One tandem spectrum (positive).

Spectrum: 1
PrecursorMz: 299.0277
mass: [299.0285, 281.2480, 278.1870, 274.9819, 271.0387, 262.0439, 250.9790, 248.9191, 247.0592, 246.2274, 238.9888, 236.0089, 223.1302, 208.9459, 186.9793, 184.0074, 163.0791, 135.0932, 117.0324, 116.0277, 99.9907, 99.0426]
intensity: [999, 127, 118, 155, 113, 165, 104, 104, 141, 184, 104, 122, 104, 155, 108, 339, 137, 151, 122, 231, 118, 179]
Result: No confident match or formula. tR 3.6 min.

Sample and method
Acquired on: maXis 4G
Run type: pooled QC
Study: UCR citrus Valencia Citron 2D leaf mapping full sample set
